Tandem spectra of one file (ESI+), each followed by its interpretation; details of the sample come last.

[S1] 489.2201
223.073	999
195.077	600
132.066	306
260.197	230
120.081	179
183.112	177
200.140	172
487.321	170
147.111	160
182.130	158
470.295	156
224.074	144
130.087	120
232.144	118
Small ions: 132.066 C5H10NO3+, 120.081 C8H10N+. Retention 0.5 min.

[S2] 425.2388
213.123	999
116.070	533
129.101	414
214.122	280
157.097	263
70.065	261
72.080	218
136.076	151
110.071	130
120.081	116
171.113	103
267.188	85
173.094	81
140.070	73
Ion formula probably C20H33N4O6+. Confidence 0.59. Retention 2.7 min.
Fragment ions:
- 214.122 C14H16NO+
- 213.123 C10H17N2O3+
- 171.113 C8H15N2O2+
- 157.097 C7H13N2O2+
- 136.076 C8H10NO+
- 129.101 C6H13N2O+
- 120.081 C8H10N+
- 116.070 C5H10NO2+
- 110.071 C5H8N3+
- 72.080 C4H10N+
- 70.065 C4H8N+

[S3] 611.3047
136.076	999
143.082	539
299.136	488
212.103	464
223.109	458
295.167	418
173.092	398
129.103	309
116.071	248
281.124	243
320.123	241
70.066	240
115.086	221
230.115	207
Likely formula C27H42N6O10 ([M+H]+, ion C27H43N6O10+). Class: Polypeptides. Confidence 0.86. Retention 2.9 min.
Fragment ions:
- 299.136 C12H19N4O5+
- 295.167 C16H19N6+
- 281.124 C12H17N4O4+
- 223.109 C11H15N2O3+
- 212.103 C9H14N3O3+
- 173.092 C7H13N2O3+
- 143.082 C6H11N2O2+
- 136.076 C8H10NO+
- 129.103 C6H13N2O+
- 116.071 C5H10NO2+
- 115.086 C5H11N2O+
- 70.066 C4H8N+

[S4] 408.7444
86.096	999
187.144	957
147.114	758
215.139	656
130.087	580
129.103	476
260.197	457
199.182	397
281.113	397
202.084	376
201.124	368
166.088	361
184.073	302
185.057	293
Small ions: 130.087 C6H12NO2+. Retention 3.1 min.

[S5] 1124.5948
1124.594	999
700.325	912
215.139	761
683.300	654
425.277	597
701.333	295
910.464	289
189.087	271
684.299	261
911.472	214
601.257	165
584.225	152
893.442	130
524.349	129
No annotation. Retention 3.7 min.

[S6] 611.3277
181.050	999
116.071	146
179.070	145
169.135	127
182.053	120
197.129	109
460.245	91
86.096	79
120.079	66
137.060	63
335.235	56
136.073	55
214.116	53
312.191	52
Small ions: 116.071 C5H10NO2+, 86.096 C5H12N+. Retention 3.8 min.

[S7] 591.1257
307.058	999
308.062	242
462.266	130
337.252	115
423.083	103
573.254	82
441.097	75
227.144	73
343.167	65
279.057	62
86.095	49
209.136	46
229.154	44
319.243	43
Ion formula probably C32H24NaO10+. Confidence 0.80. Retention 4.0 min.
Fragment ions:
- 441.097 C26H17O7+
- 423.083 C24H16NaO6+
- 307.058 C16H12NaO5+

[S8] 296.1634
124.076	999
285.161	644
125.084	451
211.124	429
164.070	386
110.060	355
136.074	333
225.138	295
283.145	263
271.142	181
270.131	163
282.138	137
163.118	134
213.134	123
Small ions: 124.076 C7H10NO+, 110.060 C6H8NO+. Retention 4.1 min.

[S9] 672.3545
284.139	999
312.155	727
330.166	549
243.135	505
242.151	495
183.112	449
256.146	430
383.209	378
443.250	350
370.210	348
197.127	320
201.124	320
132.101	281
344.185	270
No annotation. Retention 4.2 min.

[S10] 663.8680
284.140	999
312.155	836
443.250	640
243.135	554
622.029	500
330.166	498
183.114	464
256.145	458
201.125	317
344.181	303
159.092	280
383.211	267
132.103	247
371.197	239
Small ions: 159.092 C10H11N2+, 132.103 C6H14NO2+. Retention 4.4 min.

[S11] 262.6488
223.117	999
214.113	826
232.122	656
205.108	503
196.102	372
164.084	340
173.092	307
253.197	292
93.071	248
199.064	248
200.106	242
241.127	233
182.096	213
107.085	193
Not annotated. Retention 4.8 min.

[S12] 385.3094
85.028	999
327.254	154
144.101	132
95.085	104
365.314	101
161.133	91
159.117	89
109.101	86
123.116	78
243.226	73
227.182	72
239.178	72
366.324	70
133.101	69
Ion formula probably C26H41O2+. This scan alone may not settle the call. Confidence 0.77. Retention 6.1 min.
Fragment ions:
- 161.133 C12H17+
- 159.117 C12H15+
- 133.101 C10H13+
- 109.101 C8H13+
- 85.028 C4H5O2+

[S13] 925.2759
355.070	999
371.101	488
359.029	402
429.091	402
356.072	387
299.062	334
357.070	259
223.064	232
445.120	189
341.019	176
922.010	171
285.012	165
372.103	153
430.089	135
Likely siloxane background ion. Confidence 0.95. Retention 10.8 min.

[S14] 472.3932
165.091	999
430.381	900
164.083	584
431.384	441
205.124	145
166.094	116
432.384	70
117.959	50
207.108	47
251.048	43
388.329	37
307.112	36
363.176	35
Mass differences fit C2H2O to 430.381. Small ions: 165.091 C10H13O2+. Retention 10.9 min.

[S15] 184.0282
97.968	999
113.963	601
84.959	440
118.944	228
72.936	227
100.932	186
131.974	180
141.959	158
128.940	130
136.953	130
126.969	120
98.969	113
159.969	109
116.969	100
Likely inorganic or metal-containing ion. Confidence 0.80. Retention 12.5 min.

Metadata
Sample origin: Acinonyx jubatus
Acquired on: maXis
Sample metadata: material: feces; health: healthy
Data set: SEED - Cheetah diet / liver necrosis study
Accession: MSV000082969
